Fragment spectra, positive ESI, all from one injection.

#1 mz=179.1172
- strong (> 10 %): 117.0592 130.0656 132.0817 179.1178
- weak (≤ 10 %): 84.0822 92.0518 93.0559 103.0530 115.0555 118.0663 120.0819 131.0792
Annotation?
By mass alone: 132.0817 C9H10N+, 120.0819 C8H10N+, 118.0663 C8H8N+. tR 22 s.

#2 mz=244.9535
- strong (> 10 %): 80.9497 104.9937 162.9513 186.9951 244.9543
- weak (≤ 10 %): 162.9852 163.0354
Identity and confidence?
Reads as inorganic or metal-containing ion. (p = 0.80). tR 22 s.

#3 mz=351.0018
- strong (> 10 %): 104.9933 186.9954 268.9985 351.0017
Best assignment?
Probably not a sample metabolite as such: salt cluster ion, C8H12O8Na5+. (p = 0.88). tR 23 s.

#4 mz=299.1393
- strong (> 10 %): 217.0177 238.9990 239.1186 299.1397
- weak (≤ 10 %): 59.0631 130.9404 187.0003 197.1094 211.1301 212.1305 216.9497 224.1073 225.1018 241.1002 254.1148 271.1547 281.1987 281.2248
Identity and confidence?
Neutral losses: C2H4O2 to 239.1186, C2H5NO2 to 224.1073. tR 28 s.

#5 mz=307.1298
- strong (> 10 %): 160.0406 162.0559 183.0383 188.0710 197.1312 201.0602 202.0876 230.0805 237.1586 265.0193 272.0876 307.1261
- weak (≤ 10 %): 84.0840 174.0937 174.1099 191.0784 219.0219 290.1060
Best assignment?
Candidate ion formulas, none certain: C15H19N2O5+, score 0.23. tR 28 s.

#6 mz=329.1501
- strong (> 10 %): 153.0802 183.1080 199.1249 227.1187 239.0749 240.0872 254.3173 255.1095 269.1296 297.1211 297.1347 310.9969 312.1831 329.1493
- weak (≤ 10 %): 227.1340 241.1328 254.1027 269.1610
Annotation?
Best ion formula, uncertain: C18H21N2O4+. tR 30 s.

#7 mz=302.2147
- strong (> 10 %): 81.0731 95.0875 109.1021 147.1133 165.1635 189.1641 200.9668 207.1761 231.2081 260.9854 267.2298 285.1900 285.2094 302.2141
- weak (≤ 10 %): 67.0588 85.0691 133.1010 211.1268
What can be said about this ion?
Best ion formula, uncertain: C16H32NO2S+. (p = 0.52). tR 45 s.
Annotated peaks: 302.2141 C16H32NO2S+ precursor; 285.1900 C16H29O2S+ loss of NH3; 207.1761 C14H23O+ loss of C2H9NOS; 189.1641 C14H21+; 165.1635 C12H21+; 133.1010 C10H13+; 109.1021 C8H13+

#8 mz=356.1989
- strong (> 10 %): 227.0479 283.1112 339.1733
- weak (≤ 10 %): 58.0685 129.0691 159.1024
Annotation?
Neutral losses: NH3 to 339.1733. Candidate ion formulas, none certain: C17H30N3O3S+, score 0.89. The first would be C17H29N3O3S as [M+H]+. Assuming C17H30N3O3S+: fragment formulas: 339.1733 C17H27N2O3S+, 283.1112 C13H19N2O3S+, 227.0479 C9H11N2O3S+, 159.1024 C8H15O3+. tR 63 s.

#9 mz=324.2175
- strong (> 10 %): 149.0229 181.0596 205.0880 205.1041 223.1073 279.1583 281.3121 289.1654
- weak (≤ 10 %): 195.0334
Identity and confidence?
Candidate ion formulas, none certain: C18H30NO4+, score 0.29. tR 69 s.

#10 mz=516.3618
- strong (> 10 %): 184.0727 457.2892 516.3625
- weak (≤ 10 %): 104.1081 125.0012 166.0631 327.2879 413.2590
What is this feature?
Neutral losses: C3H9N to 457.2892. By mass alone: 104.1081 C5H14NO+. tR 118 s.

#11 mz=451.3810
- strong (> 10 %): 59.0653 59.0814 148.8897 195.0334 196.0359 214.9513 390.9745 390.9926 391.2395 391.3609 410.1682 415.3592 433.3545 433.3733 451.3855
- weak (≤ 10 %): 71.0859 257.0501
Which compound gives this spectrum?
Neutral losses: H2O to 433.3733, C2H4O2 to 391.3609. By mass alone: 71.0859 C5H11+. tR 141 s.

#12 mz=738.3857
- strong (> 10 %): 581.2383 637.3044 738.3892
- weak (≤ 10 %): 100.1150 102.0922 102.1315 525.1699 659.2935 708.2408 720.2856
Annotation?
By mass alone: 102.0922 C5H12NO+. Candidate ion formulas, none certain: C41H56NO11+, score 0.09. tR 159 s.

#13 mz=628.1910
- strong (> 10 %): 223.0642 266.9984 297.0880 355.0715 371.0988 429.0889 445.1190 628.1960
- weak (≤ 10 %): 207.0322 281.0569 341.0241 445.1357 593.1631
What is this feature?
Reads as siloxane background ion. (p = 0.95). tR 238 s.

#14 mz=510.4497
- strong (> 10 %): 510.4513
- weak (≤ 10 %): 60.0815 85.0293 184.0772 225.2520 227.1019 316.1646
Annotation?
Best ion formula, uncertain: C31H60NO4+. (p = 0.59). tR 248 s.
Annotated peaks: 510.4513 C31H60NO4+ precursor; 85.0293 C4H5O2+; 60.0815 C3H10N+

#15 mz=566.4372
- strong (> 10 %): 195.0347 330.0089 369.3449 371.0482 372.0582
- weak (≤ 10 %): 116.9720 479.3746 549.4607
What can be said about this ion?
Best ion formula, uncertain: C33H60NO6+. This scan alone may not settle the call. Much of the strong signal is not assigned to this ion. tR 249 s.

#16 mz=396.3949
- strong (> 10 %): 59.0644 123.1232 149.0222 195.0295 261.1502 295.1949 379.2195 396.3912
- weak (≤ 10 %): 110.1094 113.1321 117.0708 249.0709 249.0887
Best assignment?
By mass alone: 117.0708 C9H9+, 113.1321 C8H17+. tR 271 s.

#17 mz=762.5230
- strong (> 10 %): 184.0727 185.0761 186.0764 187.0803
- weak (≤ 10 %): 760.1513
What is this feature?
Tentatively the lipid SM 38:8;O3 (C43H73N2O7P, [M+H]+). What was isolated is the M+1 isotope of that ion. (p = 0.59). tR 374 s.

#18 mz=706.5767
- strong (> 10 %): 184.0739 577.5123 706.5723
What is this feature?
Likely formula C39H80NO7P ([M+H]+, ion C39H81NO7P+). Likely class: Glycerophospholipids. This scan alone may not settle the call. (p = 0.81). tR 399 s.
Annotated peaks: 706.5723 C39H81NO7P+ precursor; 184.0739 C5H15NO4P+

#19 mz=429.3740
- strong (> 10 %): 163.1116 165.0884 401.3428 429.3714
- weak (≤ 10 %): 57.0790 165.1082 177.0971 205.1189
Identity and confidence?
The ion is C29H49O2+. This scan alone may not settle the call. tR 459 s.

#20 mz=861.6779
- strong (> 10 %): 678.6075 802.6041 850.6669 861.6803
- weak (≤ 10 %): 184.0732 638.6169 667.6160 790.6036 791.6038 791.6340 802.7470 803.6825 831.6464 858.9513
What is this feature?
Best ion formula, uncertain: C49H95N2NaO6P+. Another ion of the same compound would help confirm this. tR 468 s.

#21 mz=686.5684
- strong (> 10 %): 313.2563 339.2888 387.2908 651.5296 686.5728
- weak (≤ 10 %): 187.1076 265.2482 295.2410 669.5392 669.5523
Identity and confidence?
Likely formula C43H72O5 ([M+NH4]+, ion C43H76NO5+). Likely class: Glycerolipids. This scan alone may not settle the call. (p = 0.89). tR 472 s.
Annotated peaks: 686.5728 C43H76NO5+ precursor; 387.2908 C25H39O3+; 339.2888 C21H39O3+; 295.2410 C22H31+

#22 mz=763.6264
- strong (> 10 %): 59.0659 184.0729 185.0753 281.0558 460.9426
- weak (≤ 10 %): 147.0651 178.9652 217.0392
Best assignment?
Likely formula C42H87N2O7P ([M+H]+, ion C42H88N2O7P+). (p = 0.72). tR 513 s.
Annotated peaks: 184.0729 C5H15NO4P+; 147.0651 C6H11O4+

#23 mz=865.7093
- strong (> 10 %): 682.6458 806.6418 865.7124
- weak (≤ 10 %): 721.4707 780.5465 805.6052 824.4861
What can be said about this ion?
Likely the lipid SM 44:1;O2 (C49H99N2O6P, [M+Na]+). (p = 0.90). tR 524 s.
Annotated peaks: 865.7124 C49H99N2NaO6P+ precursor; 806.6418 C46H90NNaO6P+ loss of C3H9N

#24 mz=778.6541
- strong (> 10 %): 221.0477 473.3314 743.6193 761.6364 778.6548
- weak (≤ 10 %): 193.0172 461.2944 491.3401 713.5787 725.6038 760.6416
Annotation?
Best ion formula, uncertain: C47H88NO7+. This spectrum alone may not be enough to confirm it. (p = 0.51). tR 548 s.
Annotated peaks: 778.6548 C47H88NO7+ precursor; 743.6193 C47H83O6+ loss of H2O + NH3

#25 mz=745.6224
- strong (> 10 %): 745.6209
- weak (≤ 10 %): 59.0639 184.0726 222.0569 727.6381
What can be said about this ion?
Best ion formula, uncertain: C42H86N2O6P+. tR 562 s.

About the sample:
Organism or sample type: Homo sapiens
Run details: material: plasma; method: QTOF positive mode
Data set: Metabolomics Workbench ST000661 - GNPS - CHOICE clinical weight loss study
